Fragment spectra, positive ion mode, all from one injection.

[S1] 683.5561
strong (>30%): 339.2989 [C20H39N2O2+] 349.2850 [C21H37N2O2+] 367.3003 [C26H39O+] 381.3076 385.3073 [C21H41N2O4+] 403.3159 [C21H43N2O5+] 519.3626
medium (5-30%): 258.2495 308.1478 [C16H22NO5+] 350.2806 [C22H38O3+•] 353.3238 368.2944 [C25H38NO+] 369.2809 386.3069 399.3184 520.3813 597.9390 680.5987
Annotation?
Tentative composition C39H75N2O7+. Another ion of the same compound would help confirm this. Retention time: 590 s.

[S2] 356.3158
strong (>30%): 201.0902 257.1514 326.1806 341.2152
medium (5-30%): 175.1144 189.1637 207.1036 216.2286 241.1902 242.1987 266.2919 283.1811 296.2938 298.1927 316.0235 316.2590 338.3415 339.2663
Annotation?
Tentative composition C21H42NO3+. Some main peaks are unassigned, so the spectrum may be mixed. Retention time: 491 s.

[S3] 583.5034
strong (>30%): 329.2810 [C18H37N2O3+] 351.2993 [C21H39N2O2+]
medium (5-30%): 253.0762 266.2480 [C17H32NO+] 267.2524 283.0576 283.2715 293.2636 312.2575 330.2834 352.2970 369.3080 370.2968 371.3045 565.4733
weak (<5%): 237.2206 [C16H29O+] 291.0751 580.5831
What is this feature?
Tentative composition C34H67N2O5+. Retention time: 553 s.
Possible structures for C34H66N2O5 [M+H]+ (probability): 5-amino-2-(8-tridecanoyloxyhexadecanoylamino)pentanoic acid, CCCCCCCCCCCCC(=O)OC(CCCCCCCC)CCCCCCC(=O)NC(CCCN)C(=O)O (13%); not listed (87%)

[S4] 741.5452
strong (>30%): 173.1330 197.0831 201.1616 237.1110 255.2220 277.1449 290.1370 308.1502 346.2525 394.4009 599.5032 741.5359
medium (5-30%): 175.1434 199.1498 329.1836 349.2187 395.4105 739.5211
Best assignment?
Tentative composition C38H79NO10P+. What was isolated is the M+1 isotope of that ion. Retention time: 618 s.

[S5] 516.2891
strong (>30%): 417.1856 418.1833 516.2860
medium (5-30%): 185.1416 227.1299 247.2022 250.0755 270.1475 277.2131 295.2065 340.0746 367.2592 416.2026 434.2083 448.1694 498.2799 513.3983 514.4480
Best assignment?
Losses from the precursor: H2O to 498.2799. Formula candidates: C24H42N3O9+ (73% of fragment height). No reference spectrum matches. Retention time: 556 s.

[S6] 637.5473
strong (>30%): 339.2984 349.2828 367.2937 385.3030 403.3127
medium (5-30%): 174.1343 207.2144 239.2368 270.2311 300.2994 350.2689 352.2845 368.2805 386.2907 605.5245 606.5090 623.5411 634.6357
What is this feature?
Tentative composition C38H73N2O5+. A better scan would help confirm this. Retention time: 660 s.

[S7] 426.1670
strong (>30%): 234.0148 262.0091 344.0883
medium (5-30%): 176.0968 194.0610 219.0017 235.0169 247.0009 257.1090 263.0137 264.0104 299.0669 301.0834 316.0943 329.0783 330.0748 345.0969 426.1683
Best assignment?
Formula candidates: C17H29N3NaO6S+ (84% of fragment height). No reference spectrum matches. Retention time: 441 s.

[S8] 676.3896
strong (>30%): 676.3895 [C32H55N5NaO9+ precursor]
medium (5-30%): 577.3217 578.3261
weak (<5%): 339.2278 414.2049 432.2413 [C16H35N5NaO7+] 437.1883 [C19H30N2NaO8+] 460.2386 478.2563 496.2389 531.3166 532.3246 559.3105 563.3042 [C26H44N4NaO8+] 579.3392 [C29H47N4O8+] 634.3488 658.3823 659.3851 [C32H54N5NaO8+•]
Which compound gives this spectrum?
Tentative composition C32H55N5NaO9+. Another ion of the same compound would help confirm this. Retention time: 352 s.

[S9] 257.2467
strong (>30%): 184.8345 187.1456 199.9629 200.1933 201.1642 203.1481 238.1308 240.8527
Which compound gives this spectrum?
Tentative composition C16H33O2+. Retention time: 457 s.

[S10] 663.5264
strong (>30%): 385.3070 403.3170 661.4667 663.5285 [C37H72N2NaO6+ precursor]
medium (5-30%): 235.2034 [C14H28NaO+] 265.2535 [C18H33O+] 331.2781 339.2965 [C18H40N2NaO2+] 349.2934 [C19H41O5+] 365.2804 [C21H37N2O3+] 367.2995 368.2802 [C21H38NO4+] 383.2918 [C21H39N2O4+] 386.2931 400.2912 411.3558 549.4550 550.4494
What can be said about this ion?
Tentative composition C37H72N2NaO6+. Another ion of the same compound would help confirm this. Retention time: 622 s.

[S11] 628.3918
strong (>30%): 238.1784 [C12H22N4O+•] 307.2047 [C22H27O+] 376.2232 [C20H30N3O4+]
medium (5-30%): 210.1272 [C15H16N+] 217.1539 [C10H21N2O3+] 218.1516 239.1835 247.1496 256.1269 294.1526 325.2065 [C12H29N4O6+] 358.2048 366.2357 377.2319 [C22H33O5+] 394.2322 [C20H32N3O5+] 395.2432 [C22H35O6+]
weak (<5%): 293.1595 357.1772 [C15H25N4O6+]
What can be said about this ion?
Tentative composition C30H54N5O9+. Likely class: Peptidomimetics. Retention time: 333 s.
Possible structures for C30H53N5O9 [M+H]+ (probability): Stephensiolide C, CCCCCCCCCC(=O)NC1C(=O)NC(CO)C(=O)NC(CO)C(=O)NC(C(C)C)C(=O)NC(C(C)C)C(=O)OC1C (45%); not listed (55%)

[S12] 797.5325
strong (>30%): 705.5240 721.5189 722.5163 723.5284 [C40H77NaO7P+]
medium (5-30%): 215.1907 229.0846 [C14H13O3+] 261.0697 303.2670 367.6872 453.2175 587.4810 706.5034 706.5426 724.5345 737.5461 781.5487 795.5561 795.6743
What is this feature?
C42H79NaO10P+; most likely C42H79O10P as [M+Na]+. No structure assigned. Likely class: Glycerophospholipids. A better scan would help confirm this. Retention time: 656 s.

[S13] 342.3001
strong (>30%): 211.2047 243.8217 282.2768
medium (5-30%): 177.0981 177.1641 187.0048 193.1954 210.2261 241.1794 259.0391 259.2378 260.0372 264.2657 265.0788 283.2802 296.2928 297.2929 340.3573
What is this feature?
Ion formula C20H40NO3+; adduct and structure open. Retention time: 493 s.

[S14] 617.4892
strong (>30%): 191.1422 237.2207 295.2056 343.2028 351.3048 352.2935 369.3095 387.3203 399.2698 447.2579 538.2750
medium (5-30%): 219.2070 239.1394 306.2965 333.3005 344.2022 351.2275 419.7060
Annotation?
Tentative composition C37H65N2O5+. Retention time: 531 s.

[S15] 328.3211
strong (>30%): 310.3098 [C20H40NO+] 311.2943 [C20H39O2+]
medium (5-30%): 179.0809 312.2980
weak (<5%): 177.1257 211.2088 233.1858 270.0738 282.1500 298.2127 307.1960 311.1521 311.8242 323.2158 326.1882 328.3175 [C20H42NO2+ precursor]
Annotation?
Ion formula C20H42NO2+; adduct and structure open. A better scan would help confirm this. Retention time: 495 s.

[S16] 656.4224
strong (>30%): 238.1799 [C14H24NO2+] 307.2012 [C17H27N2O3+]
medium (5-30%): 173.1281 [C8H17N2O2+] 201.1239 [C9H17N2O3+] 239.1825 245.1841 264.1958 [C16H26NO2+] 268.2658 270.1422 288.1610 308.2039 325.2088 [C12H29N4O6+] 329.3169 [C19H41N2O2+] 333.2206 [C24H29O+] 366.2362 376.2250 [C22H32O5+•] 394.2329 [C20H32N3O5+] 402.2363
Which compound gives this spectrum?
C32H58N5O9+; most likely C32H57N5O9 as [M+H]+. No structure assigned. A better scan would help confirm this. Retention time: 357 s.
Possible structures for C32H57N5O9 [M+H]+ (probability): Stephensiolide G, CCCCCCCCCCCC(=O)NC1C(=O)NC(CO)C(=O)NC(CO)C(=O)NC(C(C)C)C(=O)NC(C(C)C)C(=O)OC1C (13%); not listed (87%)

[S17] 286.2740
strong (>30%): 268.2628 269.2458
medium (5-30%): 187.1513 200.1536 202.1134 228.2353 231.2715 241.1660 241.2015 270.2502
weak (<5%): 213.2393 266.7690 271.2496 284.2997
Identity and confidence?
Ion formula C17H36NO2+; adduct and structure open. Retention time: 428 s.

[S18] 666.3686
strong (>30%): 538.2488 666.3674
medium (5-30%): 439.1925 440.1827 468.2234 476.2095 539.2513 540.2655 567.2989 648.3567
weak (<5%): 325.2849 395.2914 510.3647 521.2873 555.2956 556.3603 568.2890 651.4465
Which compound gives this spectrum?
Losses from the precursor: H2O to 648.3567. Formula: undetermined. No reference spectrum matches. Retention time: 330 s.

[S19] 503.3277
strong (>30%): 251.0477
medium (5-30%): 247.0839 252.0484 265.0635 312.1600 377.1861 [C21H30O4P+] 402.2510 447.3737 501.3427 501.4216
weak (<5%): 216.1732 239.2076 241.1432 265.1782 279.2104 [C21H27+] 281.1936 340.2197 419.2096
What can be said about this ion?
Tentative composition C30H48O4P+. Retention time: 590 s.
Possible structures for C30H47O4P [M+H]+ (probability): bis(4-nonylphenyl) hydrogen phosphate, CCCCCCCCCc1ccc(OP(=O)(O)Oc2ccc(CCCCCCCCC)cc2)cc1 (30%); dinonyl (2-phenylphenyl) phosphate, CCCCCCCCCOP(=O)(OCCCCCCCCC)Oc1ccccc1-c1ccccc1 (5%); not listed (65%)

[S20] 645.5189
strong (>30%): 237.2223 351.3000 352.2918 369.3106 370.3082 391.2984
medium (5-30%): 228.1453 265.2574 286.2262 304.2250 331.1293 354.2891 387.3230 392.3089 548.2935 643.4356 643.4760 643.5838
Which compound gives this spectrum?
Tentative composition C39H69N2O5+. Retention time: 586 s.

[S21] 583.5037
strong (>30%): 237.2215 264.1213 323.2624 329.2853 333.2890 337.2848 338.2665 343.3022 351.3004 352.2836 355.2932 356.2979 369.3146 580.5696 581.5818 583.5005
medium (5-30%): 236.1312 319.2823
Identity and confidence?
Tentative composition C34H67N2O5+. Retention time: 586 s.

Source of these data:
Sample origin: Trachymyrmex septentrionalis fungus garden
Instrument: maXis
Extract: dichloromethane/methanol
Method: C18 reversed phase, ESI, maXis Q-TOF
Material: fungus garden
Dataset: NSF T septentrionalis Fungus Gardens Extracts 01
